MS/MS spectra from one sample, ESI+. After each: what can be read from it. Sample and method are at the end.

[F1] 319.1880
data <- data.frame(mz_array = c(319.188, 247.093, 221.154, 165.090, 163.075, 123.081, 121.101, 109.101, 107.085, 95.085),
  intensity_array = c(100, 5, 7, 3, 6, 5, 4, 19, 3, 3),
  assignment = c("C17H28NaO4+ precursor", "C12H16NaO4+ (C5H12 lost)", "C14H21O2+ (C3H7NaO2 lost)", "C10H13O2+", "C10H11O2+", "C8H11O+", "C9H13+", "C8H13+", "C8H11+", "C7H11+"))
Call: Tentative composition C17H28NaO4+. A better scan would help confirm this. Retention time: 526 s.

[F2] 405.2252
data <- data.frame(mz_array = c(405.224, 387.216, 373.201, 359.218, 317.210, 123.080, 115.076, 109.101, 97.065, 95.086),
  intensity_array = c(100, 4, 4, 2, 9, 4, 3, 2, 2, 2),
  assignment = c("C21H34NaO6+ precursor", "C21H32NaO5+ (H2O lost)", NA, "C20H32NaO4+ (CH2O2 lost)", "C18H30NaO3+ (C3H4O3 lost)", "C8H11O+", "C6H11O2+", "C8H13+", "C6H9O+", "C7H11+"))
Call: Tentative composition C21H34NaO6+. Retention time: 527 s.

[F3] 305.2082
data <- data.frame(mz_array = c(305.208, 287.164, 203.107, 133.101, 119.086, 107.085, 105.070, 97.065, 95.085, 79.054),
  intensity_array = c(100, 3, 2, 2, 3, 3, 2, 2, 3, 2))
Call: By mass alone: 107.085 C8H11+, 105.070 C8H9+, 97.065 C6H9O+, 95.085 C7H11+, 79.054 C6H7+. Retention time: 529 s.

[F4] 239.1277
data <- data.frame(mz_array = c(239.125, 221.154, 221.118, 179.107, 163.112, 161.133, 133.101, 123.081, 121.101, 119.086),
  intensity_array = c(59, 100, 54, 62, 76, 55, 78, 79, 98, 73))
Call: Neutral losses: H2O to 221.118, C2H4O2 to 179.107. By mass alone: 163.112 C11H15O+, 161.133 C12H17+, 133.101 C10H13+, 123.081 C8H11O+, 121.101 C9H13+, 119.086 C9H11+. Retention time: 531 s.

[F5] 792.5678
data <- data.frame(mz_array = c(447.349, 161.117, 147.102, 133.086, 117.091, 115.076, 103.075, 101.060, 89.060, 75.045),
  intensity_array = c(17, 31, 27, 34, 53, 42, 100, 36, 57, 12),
  assignment = c(NA, "C8H17O3+", "C7H15O3+", "C6H13O3+", "C6H13O2+", "C6H11O2+", "C5H11O2+", "C5H9O2+", "C4H9O2+", "C3H7O2+"))
Call: Tentative composition C38H82NO15+. Retention time: 531 s.

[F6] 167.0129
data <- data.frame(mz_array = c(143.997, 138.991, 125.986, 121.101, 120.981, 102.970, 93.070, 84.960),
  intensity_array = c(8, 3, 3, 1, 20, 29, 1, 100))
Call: Reads as inorganic or metal-containing ion. Retention time: 532 s.

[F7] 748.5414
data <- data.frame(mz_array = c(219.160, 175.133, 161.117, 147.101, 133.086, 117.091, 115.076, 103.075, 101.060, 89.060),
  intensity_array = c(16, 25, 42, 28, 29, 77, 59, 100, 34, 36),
  assignment = c("C11H23O4+", "C9H19O3+", "C8H17O3+", "C7H15O3+", "C6H13O3+", "C6H13O2+", "C6H11O2+", "C5H11O2+", "C5H9O2+", "C4H9O2+"))
Call: C36H78NO14+; most likely C36H74O14 as [M+NH4]+. No structure assigned. Retention time: 533 s.

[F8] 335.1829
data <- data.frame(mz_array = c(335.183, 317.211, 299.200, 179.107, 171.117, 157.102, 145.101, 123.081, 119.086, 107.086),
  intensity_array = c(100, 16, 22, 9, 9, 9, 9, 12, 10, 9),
  assignment = c("C17H28NaO5+ precursor", NA, NA, "C11H15O2+", "C13H15+", "C12H13+", "C11H13+", "C8H11O+", "C9H11+", "C8H11+"))
Call: Tentative composition C17H28NaO5+. Retention time: 535 s.

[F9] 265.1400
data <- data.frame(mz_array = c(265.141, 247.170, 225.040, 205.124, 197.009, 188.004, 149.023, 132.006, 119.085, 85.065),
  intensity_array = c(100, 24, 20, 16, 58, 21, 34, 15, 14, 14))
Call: By mass alone: 85.065 C5H9O+. Retention time: 536 s.

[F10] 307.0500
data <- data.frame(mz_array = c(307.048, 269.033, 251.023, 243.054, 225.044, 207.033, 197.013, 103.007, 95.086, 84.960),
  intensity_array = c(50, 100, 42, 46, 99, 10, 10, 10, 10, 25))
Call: Reads as metal adduct ion. Retention time: 537 s.

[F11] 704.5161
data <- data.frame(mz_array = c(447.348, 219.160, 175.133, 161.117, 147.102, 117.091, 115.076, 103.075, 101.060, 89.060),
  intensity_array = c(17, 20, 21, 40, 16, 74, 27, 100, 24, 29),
  assignment = c(NA, "C11H23O4+", "C9H19O3+", "C8H17O3+", "C7H15O3+", "C6H13O2+", "C6H11O2+", "C5H11O2+", "C5H9O2+", "C4H9O2+"))
Call: C34H74NO13+; most likely C34H70O13 as [M+NH4]+. No structure assigned. Class: Organooxygen compounds. Retention time: 539 s.

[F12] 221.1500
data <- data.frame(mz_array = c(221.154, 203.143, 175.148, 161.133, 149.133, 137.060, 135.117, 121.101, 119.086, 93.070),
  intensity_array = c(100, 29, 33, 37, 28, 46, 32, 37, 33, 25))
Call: No confident match or formula. Retention time: 539 s.

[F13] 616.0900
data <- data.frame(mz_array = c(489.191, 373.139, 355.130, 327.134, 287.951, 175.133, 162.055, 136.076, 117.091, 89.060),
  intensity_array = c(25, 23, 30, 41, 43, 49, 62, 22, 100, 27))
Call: By mass alone: 136.076 C8H10NO+, 117.091 C6H13O2+, 89.060 C4H9O2+. Often a marker: 136.076 (tyrosine immonium), 89.060 (polyethylene glycol unit); isomers are possible. Retention time: 542 s.

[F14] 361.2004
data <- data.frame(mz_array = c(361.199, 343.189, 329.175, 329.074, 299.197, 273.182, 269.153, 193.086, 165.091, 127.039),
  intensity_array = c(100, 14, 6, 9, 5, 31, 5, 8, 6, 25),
  assignment = c("C21H29O5+ precursor", NA, "C20H25O4+ (CH4O lost)", NA, NA, NA, "C18H21O2+ (C3H8O3 lost)", "C11H13O3+", "C10H13O2+", "C6H7O3+"))
Call: Composition C21H29O5+; not identified further. A better scan would help confirm this. Retention time: 542 s.

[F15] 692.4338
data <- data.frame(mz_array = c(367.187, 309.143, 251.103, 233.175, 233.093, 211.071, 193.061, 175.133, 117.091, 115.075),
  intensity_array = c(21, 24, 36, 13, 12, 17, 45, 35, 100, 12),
  assignment = c("C18H27N2O6+", NA, "C12H15N2O4+", "C12H25O4+", "C12H13N2O3+", "C9H11N2O4+", "C9H9N2O3+", "C9H19O3+", "C6H13O2+", "C6H11O2+"))
Call: Tentative composition C33H62N3O12+. Retention time: 542 s.

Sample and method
Sample origin: Pseudo-nitzschia hasleana
MS platform: Q-Exactive
Study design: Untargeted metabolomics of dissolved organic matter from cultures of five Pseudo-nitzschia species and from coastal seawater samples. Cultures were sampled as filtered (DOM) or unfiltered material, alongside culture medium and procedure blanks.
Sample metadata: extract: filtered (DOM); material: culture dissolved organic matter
Title: Pseudonitzschia Metabolomes
